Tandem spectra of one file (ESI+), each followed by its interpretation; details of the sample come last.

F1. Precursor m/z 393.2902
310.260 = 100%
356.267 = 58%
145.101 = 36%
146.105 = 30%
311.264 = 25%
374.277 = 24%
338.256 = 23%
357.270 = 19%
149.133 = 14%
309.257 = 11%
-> By mass alone: 149.133 C11H17+, 145.101 C11H13+. Elutes at 4.7 min.

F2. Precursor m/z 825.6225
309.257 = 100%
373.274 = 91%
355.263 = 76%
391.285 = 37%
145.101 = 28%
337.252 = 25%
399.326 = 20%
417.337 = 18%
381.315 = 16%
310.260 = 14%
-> By mass alone: 145.101 C11H13+. Elutes at 4.8 min.

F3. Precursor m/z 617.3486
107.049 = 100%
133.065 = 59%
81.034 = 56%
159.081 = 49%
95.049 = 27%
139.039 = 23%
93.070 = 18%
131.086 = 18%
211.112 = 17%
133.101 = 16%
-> Candidate ion formulas, none certain: C38H49O7+ (score 0.13, explains 100%). By mass alone: 131.086 C10H11+, 93.070 C7H9+. Elutes at 4.8 min.

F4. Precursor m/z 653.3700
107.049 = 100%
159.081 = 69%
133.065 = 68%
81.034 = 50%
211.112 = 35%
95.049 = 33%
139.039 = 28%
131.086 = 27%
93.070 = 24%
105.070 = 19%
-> Candidate ion formulas, none certain: C38H53O9+ (score 0.16, explains 100%). By mass alone: 131.086 C10H11+, 105.070 C8H9+, 93.070 C7H9+. Elutes at 4.8 min.

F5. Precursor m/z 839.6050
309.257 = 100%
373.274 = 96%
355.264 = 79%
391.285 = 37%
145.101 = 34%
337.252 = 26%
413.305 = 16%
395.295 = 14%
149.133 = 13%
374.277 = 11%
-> By mass alone: 149.133 C11H17+, 145.101 C11H13+. Elutes at 4.8 min.

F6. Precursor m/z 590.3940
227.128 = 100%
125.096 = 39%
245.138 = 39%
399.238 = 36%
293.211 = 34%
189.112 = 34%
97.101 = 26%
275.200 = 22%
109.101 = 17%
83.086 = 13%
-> By mass alone: 109.101 C8H13+, 97.101 C7H13+, 83.086 C6H11+. Elutes at 4.8 min.

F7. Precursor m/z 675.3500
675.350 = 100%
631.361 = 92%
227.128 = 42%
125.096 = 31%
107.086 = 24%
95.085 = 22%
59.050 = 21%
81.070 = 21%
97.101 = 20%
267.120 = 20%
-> Mass differences fit CO2 to 631.361. By mass alone: 107.086 C8H11+, 97.101 C7H13+, 95.085 C7H11+, 81.070 C6H9+, 59.050 C3H7O+. Elutes at 4.8 min.

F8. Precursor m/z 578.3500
189.112 = 100% C9H17O4+
125.096 = 97%
227.128 = 90% C12H19O4+
213.112 = 79% C11H17O4+
175.097 = 58% C8H15O4+
97.101 = 55% C7H13+
83.086 = 54% C6H11+
543.316 = 43% C28H47O10+
111.080 = 36% C7H11O+
355.212 = 31% C19H31O6+
-> Ion formula probably C28H52NO11+. Elutes at 4.8 min.

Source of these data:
Sample origin: Homo sapiens
Instrument: Q Exactive
Sample metadata: material: feces; method: C18 positive ESI, Q Exactive; clinical group: healthy; extract: ethanol-water (9:1)
Dataset: Amerindians UrbanizationGradient
